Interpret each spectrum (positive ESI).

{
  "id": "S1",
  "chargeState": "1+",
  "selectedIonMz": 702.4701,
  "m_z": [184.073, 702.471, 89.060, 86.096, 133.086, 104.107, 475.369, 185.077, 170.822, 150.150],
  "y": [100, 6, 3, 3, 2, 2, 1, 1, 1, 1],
  "label": ["C5H15NO4P+", "precursor", "", "", "", "", "", "", "", ""]
}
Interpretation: Best ion formula, uncertain: C37H69NO9P+. RT 4.3 min. Energy setting: 30.

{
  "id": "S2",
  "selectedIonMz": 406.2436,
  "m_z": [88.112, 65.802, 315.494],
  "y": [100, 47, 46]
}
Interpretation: Best ion formula, uncertain: C19H36NO8+. This scan alone may not settle the call. RT 4.3 min. Energy setting: 30.

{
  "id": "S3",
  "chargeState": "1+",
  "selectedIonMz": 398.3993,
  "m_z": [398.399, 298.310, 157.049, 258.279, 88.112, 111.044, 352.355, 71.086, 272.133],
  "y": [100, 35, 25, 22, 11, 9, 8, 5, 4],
  "label": ["precursor", "C19H40NO+", "", "C16H36NO+", "C5H14N+", "", "", "C5H11+", ""]
}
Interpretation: Best ion formula, uncertain: C25H52NO2+. RT 4.3 min. Energy setting: 30.

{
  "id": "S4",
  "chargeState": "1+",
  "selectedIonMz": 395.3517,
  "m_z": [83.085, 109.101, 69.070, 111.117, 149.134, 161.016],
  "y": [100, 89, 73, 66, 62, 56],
  "label": ["C6H11+", "C8H13+", "C5H9+", "C8H15+", "", ""]
}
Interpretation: Tentatively the lipid MG 22:1 (C25H48O4, [M+H-H2O]+). The spectrum may be mixed. RT 4.3 min. Energy setting: 30.

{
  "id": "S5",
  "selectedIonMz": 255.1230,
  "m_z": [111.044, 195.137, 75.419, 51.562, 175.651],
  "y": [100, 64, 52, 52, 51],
  "label": ["C6H7O2+", "", "", "", ""]
}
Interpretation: Best ion formula, uncertain: C13H19O5+. Another ion of the same compound would help confirm this. The spectrum may be mixed. RT 4.3 min. Energy setting: 30.

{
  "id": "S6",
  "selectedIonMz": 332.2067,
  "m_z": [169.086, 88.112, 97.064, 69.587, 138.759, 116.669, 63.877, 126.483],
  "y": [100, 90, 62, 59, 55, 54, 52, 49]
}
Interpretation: Best ion formula, uncertain: C16H30NO6+. This scan alone may not settle the call. Much of the strong signal is not assigned to this ion. RT 4.3 min. Energy setting: 30.

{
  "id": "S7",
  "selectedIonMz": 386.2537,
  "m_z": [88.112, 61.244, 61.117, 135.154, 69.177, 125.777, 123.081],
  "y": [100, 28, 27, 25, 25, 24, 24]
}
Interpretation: Best ion formula, uncertain: C20H36NO6+. This scan alone may not settle the call. Much of the strong signal is not assigned to this ion. The spectrum may be mixed. RT 4.3 min. Energy setting: 30.

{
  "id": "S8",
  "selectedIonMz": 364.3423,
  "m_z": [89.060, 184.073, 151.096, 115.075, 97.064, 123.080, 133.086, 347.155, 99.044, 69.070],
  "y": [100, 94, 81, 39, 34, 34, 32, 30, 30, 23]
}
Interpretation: Small ions: 151.096 C6H15O4+, 123.080 C8H11O+, 115.075 C6H11O2+, 97.064 C6H9O+, 89.060 C4H9O2+, 69.070 C5H9+. No confident formula. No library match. The spectrum may be mixed. RT 4.3 min. Energy setting: 30.

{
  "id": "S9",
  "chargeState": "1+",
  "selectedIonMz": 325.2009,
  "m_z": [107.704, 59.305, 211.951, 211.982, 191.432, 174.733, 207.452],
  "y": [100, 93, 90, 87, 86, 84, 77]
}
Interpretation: Best ion formula, uncertain: C18H29O5+. May be an in-source fragment. Much of the strong signal is not assigned to this ion. The spectrum may be mixed. RT 4.3 min. Energy setting: 30.

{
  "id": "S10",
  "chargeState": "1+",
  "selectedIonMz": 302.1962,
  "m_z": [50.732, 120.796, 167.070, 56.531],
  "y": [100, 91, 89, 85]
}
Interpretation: Best ion formula, uncertain: C15H28NO5+. This scan alone may not settle the call. Much of the strong signal is not assigned to this ion. RT 4.3 min. Energy setting: 30.

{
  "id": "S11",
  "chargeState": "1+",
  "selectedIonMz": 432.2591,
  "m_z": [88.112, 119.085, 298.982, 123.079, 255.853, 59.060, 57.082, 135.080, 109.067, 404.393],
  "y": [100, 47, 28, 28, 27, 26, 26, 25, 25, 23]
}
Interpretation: Small ions: 135.080 C9H11O+, 119.085 C9H11+, 88.112 C5H14N+, 59.060 C2H7N2+. No confident formula. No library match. The spectrum may be mixed. RT 4.3 min. Energy setting: 30.

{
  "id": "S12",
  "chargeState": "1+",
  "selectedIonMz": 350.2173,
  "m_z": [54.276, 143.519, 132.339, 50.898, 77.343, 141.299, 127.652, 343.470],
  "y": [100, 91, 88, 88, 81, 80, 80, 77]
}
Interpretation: Best ion formula, uncertain: C16H32NO7+. Another ion of the same compound would help confirm this. Much of the strong signal is not assigned to this ion. RT 4.3 min. Energy setting: 30.

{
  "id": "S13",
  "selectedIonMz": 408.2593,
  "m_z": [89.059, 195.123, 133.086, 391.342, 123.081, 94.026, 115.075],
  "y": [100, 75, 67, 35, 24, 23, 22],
  "label": ["C4H9O2+", "C8H19O5+", "C6H13O3+", "", "C8H11O+", "", "C6H11O2+"]
}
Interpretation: Best ion formula, uncertain: C19H38NO8+. The spectrum may be mixed. RT 4.3 min. Energy setting: 30.
Structure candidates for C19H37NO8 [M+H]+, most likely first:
  C#CCOCCOCCOCCOCCOCCOCCOCCOCCN 0.10
  other 0.90

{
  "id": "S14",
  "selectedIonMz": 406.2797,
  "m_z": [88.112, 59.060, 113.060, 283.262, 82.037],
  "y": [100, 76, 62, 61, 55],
  "label": ["C5H14N+", "", "C6H9O2+", "C18H35O2+", ""]
}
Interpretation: Best ion formula, uncertain: C20H40NO7+. This scan alone may not settle the call. The spectrum may be mixed. RT 4.3 min. Energy setting: 30.

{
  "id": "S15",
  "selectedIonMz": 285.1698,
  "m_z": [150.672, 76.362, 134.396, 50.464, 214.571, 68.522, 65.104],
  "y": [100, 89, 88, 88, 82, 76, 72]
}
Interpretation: Best ion formula, uncertain: C15H25O5+. Another ion of the same compound would help confirm this. Much of the strong signal is not assigned to this ion. RT 4.3 min. Energy setting: 30.

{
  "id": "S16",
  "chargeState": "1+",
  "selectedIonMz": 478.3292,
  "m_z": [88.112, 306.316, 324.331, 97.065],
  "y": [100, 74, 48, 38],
  "label": ["C5H14N+", "C21H40N+", "", "C6H9O+"]
}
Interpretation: Probably LPE O-19:2, C24H48NO6P, as [M+H]+. This scan alone may not settle the call. The spectrum may be mixed. RT 4.3 min. Energy setting: 30.

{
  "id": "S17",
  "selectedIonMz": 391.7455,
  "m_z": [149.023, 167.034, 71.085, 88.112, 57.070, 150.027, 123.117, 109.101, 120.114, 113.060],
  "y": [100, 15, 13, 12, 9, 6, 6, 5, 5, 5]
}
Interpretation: Small ions: 123.117 C9H15+, 109.101 C8H13+, 88.112 C5H14N+, 71.085 C5H11+, 57.070 C4H9+. No confident formula. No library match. The spectrum may be mixed. RT 4.3 min. Energy setting: 30.

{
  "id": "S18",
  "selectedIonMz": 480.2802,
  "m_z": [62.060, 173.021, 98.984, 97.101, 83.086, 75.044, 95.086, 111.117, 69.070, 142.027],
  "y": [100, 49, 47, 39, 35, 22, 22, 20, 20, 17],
  "label": ["", "", "", "C7H13+", "C6H11+", "C3H7O2+", "C7H11+", "C8H15+", "C5H9+", "C6H6O4+•"]
}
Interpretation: Best ion formula, uncertain: C22H42NO10+. This spectrum alone may not be enough to confirm it. The spectrum may be mixed. RT 4.3 min. Energy setting: 30.

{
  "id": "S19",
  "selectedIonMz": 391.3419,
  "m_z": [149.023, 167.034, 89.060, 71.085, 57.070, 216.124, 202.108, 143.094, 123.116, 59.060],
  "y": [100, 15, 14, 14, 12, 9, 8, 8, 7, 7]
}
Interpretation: Best ion formula, uncertain: C22H47O5+. Another ion of the same compound would help confirm this. The spectrum may be mixed. RT 4.3 min. Energy setting: 30.

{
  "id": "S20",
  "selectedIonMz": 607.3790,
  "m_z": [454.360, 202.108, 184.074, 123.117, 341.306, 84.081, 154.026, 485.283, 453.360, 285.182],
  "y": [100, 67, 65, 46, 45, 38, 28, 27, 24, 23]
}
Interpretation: Small ions: 123.117 C9H15+, 84.081 C5H10N+. No confident formula. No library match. The spectrum may be mixed. RT 4.3 min. Energy setting: 30.

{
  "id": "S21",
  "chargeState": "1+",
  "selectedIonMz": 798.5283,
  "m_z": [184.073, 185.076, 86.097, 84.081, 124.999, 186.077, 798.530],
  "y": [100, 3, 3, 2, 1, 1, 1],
  "label": ["C5H15NO4P+", "", "", "", "", "", "precursor"]
}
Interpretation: C43H77NO10P+; most likely C43H76NO10P as [M+H]+. No structure assigned. RT 4.3 min. Energy setting: 30.
Structure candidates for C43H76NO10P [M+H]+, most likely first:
  CCCCCCCCCCCCCCC(=O)OCC(COP(=O)([O-])OCC[N+](C)(C)C)OC(=O)CCCC=CCC1C=CC(=O)C1C=CC(O)CCCCC 0.15
  CCCCCCCCCCCCCCC(=O)OC(COC(=O)CCCC=CCC1C=CC(=O)C1C=CC(O)CCCCC)COP(=O)([O-])OCC[N+](C)(C)C 0.07
  other 0.78

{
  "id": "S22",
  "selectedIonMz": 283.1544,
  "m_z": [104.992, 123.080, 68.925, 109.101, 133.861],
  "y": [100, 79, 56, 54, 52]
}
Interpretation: The ion is C15H23O5+. May be an in-source fragment. The spectrum may be mixed. RT 4.3 min. Energy setting: 30.

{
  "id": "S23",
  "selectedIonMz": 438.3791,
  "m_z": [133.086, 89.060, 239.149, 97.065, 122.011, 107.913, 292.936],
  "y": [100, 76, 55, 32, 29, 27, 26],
  "label": ["", "", "C10H23O6+", "C6H9O+", "", "", ""]
}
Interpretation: C23H52NO6+; most likely C23H48O6 as [M+NH4]+. No structure assigned. The spectrum may be mixed. RT 4.3 min. Energy setting: 30.
Structure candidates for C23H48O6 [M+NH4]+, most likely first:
  2-[2-[2-[2-(2-tridecoxyethoxy)ethoxy]ethoxy]ethoxy]ethanol, CCCCCCCCCCCCCOCCOCCOCCOCCOCCO 0.15
  CCCCCCCCCCCC(C)OCCOCCOCCOCCOCCO (in silico) 0.05
  other 0.80

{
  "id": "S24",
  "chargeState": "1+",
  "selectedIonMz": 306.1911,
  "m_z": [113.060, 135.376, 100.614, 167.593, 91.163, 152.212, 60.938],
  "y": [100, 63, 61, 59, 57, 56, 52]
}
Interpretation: Best ion formula, uncertain: C14H28NO6+. This scan alone may not settle the call. Much of the strong signal is not assigned to this ion. RT 4.3 min. Energy setting: 30.

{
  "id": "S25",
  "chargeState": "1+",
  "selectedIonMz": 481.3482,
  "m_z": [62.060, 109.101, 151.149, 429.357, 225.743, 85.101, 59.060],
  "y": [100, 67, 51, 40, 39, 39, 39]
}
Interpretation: Probably LPE O-19:1, C24H50NO6P, as [M+H]+. The selected precursor is its M+1 isotope peak. RT 4.3 min. Energy setting: 30.

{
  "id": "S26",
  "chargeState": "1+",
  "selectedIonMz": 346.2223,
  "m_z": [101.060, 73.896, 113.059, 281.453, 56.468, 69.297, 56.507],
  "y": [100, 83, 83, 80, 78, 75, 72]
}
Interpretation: The ion is C17H32NO6+. This scan alone may not settle the call. Much of the strong signal is not assigned to this ion. RT 4.3 min. Energy setting: 30.

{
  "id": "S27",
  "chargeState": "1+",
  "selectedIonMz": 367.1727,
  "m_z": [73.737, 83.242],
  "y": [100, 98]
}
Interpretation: Best ion formula, uncertain: C17H28NaO7+. Another ion of the same compound would help confirm this. Much of the strong signal is not assigned to this ion. The spectrum may be mixed. RT 4.3 min. Energy setting: 30.

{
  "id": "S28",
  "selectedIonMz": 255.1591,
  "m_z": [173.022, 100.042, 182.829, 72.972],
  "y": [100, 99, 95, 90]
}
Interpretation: The ion is C14H23O4+. This scan alone may not settle the call. Much of the strong signal is not assigned to this ion. The spectrum may be mixed. RT 4.2 min. Energy setting: 30.

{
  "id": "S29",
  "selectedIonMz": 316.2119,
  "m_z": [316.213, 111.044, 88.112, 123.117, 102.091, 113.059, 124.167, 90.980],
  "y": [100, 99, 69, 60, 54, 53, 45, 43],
  "label": ["precursor", "C6H7O2+", "C5H14N+", "C9H15+", "C5H12NO+", "C6H9O2+", "", ""]
}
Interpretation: Best ion formula, uncertain: C16H30NO5+. RT 4.3 min. Energy setting: 30.

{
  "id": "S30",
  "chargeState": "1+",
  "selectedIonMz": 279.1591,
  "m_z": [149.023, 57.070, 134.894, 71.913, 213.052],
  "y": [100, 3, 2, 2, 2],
  "label": ["C8H5O3+", "", "", "", ""]
}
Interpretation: C16H23O4+; most likely C16H22O4 as [M+H]+. No structure assigned. Class: Benzene and substituted derivatives. RT 4.3 min. Energy setting: 30.
Structure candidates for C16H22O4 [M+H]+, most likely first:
  Diisobutyl phthalate, CC(C)COC(=O)c1ccccc1C(=O)OCC(C)C 0.26
  Dibutyl phthalate, CCCCOC(=O)c1ccccc1C(=O)OCCCC 0.14
  Octyl hydrogen phthalate, CCCCCCCCOC(=O)c1ccccc1C(=O)O 0.04
  other 0.56

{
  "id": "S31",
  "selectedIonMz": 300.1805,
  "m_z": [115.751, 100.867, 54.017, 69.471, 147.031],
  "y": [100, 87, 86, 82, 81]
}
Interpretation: The ion is C15H26NO5+. This scan alone may not settle the call. Much of the strong signal is not assigned to this ion. RT 4.3 min. Energy setting: 30.

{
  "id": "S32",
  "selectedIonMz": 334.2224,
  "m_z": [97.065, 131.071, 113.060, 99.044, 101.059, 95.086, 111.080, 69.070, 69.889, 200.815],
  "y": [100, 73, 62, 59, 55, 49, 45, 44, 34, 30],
  "label": ["C6H9O+", "C6H11O3+", "C6H9O2+", "C5H7O2+", "C5H9O2+", "C7H11+", "C7H11O+", "C5H9+", "", ""]
}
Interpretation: C16H32NO6+; most likely C16H28O6 as [M+NH4]+. No structure assigned. The spectrum may be mixed. RT 4.3 min. Energy setting: 30.

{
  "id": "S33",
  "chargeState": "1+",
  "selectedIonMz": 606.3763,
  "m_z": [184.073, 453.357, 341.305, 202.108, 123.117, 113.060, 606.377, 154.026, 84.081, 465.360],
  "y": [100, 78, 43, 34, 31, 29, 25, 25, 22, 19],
  "label": ["C5H15NO4P+", "C27H49O5+", "C21H41O3+", "C9H16NO4+", "C9H15+", "C6H9O2+", "precursor", "C3H9NO4P+", "C5H10N+", ""]
}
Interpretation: Best ion formula, uncertain: C30H57NO9P+. This spectrum alone may not be enough to confirm it. The spectrum may be mixed. RT 4.3 min. Energy setting: 30.

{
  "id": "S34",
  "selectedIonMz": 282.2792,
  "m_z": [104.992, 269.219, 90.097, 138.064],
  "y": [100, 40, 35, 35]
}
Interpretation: Best ion formula, uncertain: C18H36NO+. This scan alone may not settle the call. Much of the strong signal is not assigned to this ion. RT 4.3 min. Energy setting: 30.

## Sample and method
Species: Caenorhabditis elegans
MS platform: Thermo Orbitrap ID-X Tribrid
Material: whole worms (day 1 adults)
Genotype: osm-8(dr170) mutant
Medium: NGM plates with OP50, 51 mM NaCl
Method: positive mode lipidomics, C18
Time: day 1 adult
Run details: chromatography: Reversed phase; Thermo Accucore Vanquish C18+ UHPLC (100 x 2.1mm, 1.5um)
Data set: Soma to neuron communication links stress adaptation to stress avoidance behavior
